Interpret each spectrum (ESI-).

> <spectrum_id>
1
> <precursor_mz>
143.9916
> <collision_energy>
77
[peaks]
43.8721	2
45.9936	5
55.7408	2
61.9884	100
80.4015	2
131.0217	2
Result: Probably not a sample metabolite as such: salt cluster ion, C2H3NO5Na-. This scan alone may not settle the call. Elutes at 9.2 min.

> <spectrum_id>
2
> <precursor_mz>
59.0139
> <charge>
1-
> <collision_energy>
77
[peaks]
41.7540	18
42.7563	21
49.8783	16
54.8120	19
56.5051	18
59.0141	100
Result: Composition C2H3O2-; not identified further. This scan alone may not settle the call. Elutes at 9.2 min.

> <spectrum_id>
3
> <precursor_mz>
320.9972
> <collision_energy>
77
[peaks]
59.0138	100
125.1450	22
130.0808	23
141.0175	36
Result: Probably not a sample metabolite as such: salt cluster ion, C8H12O8Na2K-. This scan alone may not settle the call. Elutes at 9.2 min.

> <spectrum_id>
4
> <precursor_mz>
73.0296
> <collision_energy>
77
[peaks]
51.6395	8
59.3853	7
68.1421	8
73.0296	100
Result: Ion formula probably C3H5O2-. This scan alone may not settle the call. Elutes at 9.2 min.

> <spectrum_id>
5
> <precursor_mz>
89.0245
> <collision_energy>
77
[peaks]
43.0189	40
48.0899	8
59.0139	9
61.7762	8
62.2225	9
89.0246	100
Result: Composition C3H5O3-; not identified further. Elutes at 9.2 min.
Fragment ions: 43.0189: C2H3O- (CH2O2 lost); 59.0139: C2H3O2- (CH2O lost); 89.0246: precursor

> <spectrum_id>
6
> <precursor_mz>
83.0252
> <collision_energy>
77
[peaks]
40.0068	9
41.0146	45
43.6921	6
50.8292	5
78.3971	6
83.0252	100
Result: C3H3N2O-; most likely C3H4N2O as [M-H]-. No structure assigned. Elutes at 9.2 min.
Chance of each structure for C3H4N2O [M-H]-: N-cyanoacetamide, CC(=O)NC#N: 0.45; something else: 0.55

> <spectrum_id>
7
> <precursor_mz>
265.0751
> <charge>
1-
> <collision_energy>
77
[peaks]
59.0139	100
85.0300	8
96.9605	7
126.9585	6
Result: Ion formula probably C10H17O6S-. This scan alone may not settle the call. Elutes at 9.2 min.
Fragment ions: 59.0139: C2H3O2-; 85.0300: C4H5O2-; 96.9605: HO4S-

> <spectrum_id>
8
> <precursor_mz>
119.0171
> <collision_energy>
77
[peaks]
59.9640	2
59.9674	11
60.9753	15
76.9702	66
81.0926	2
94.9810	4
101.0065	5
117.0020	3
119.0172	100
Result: Ion formula probably C4H7O2S-. Elutes at 9.2 min.
Fragment ions: 60.9753: CHOS- (C3H6O lost); 76.9702: CHO2S- (C3H6 lost); 101.0065: C4H5OS- (H2O lost); 119.0172: precursor

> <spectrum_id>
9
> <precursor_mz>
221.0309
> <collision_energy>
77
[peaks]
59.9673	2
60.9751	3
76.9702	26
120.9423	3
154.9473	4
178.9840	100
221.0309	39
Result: Reads as inorganic or metal-containing ion. Elutes at 9.3 min.

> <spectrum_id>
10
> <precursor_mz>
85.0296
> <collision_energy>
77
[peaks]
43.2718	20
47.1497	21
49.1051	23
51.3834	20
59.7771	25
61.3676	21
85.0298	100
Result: Composition C4H5O2-; not identified further. This scan alone may not settle the call. Much of the strong signal is not assigned to this ion. Elutes at 9.3 min.

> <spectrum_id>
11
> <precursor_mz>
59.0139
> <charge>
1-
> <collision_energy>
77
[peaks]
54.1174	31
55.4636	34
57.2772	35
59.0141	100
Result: Composition C2H3O2-; not identified further. This scan alone may not settle the call. Elutes at 9.3 min.

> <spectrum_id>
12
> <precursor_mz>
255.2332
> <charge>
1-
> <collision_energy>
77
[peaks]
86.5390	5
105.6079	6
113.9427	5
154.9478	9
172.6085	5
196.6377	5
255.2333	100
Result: Composition C16H31O2-; not identified further. This scan alone may not settle the call. Elutes at 9.3 min.

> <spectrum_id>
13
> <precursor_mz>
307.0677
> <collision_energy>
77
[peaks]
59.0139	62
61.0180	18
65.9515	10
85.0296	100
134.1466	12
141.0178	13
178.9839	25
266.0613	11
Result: Ion formula probably C11H15O10-. This scan alone may not settle the call. Elutes at 9.3 min.
Chance of each structure for C11H16O10 [M-H]-: diacetyl 2-(2,3-dihydroxypropoxy)-3-hydroxybutanedioate, CC(=O)OC(=O)C(O)C(OCC(O)CO)C(=O)OC(C)=O: 0.09; C=C(CC(=O)O)C(=O)OC(C(=O)O)C(O)C(O)C(O)CO: 0.03; CC(=O)OC(C(=O)O)C(OC(C)=O)C(=O)OC(CO)CO: 0.03; something else: 0.85
Fragment ions: 59.0139: C2H3O2-; 85.0296: C4H5O2-; 178.9839: C4H3O8-

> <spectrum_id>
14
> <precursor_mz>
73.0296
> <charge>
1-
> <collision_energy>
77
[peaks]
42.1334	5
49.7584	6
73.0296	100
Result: Composition C3H5O2-; not identified further. This scan alone may not settle the call. Elutes at 9.3 min.

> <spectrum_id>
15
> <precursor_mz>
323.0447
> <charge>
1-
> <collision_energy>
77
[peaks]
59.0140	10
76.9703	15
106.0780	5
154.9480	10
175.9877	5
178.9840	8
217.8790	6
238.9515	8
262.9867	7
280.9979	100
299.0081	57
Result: Losses from the precursor: C3H6 to 280.9979. Elutes at 9.3 min.

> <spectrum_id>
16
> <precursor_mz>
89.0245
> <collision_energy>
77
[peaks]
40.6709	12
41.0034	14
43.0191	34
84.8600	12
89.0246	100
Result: Composition C3H5O3-; not identified further. Elutes at 9.3 min.
Fragment ions: 41.0034: C2HO- (CH4O2 lost); 43.0191: C2H3O- (CH2O2 lost); 89.0246: precursor

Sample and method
Source: Escherichia coli
MS platform: Thermo Orbitrap Exploris 240
Treatment: untreated growth control
Material: bacterial cell pellet
Strain: clinical isolate
Time: 0 h
Project: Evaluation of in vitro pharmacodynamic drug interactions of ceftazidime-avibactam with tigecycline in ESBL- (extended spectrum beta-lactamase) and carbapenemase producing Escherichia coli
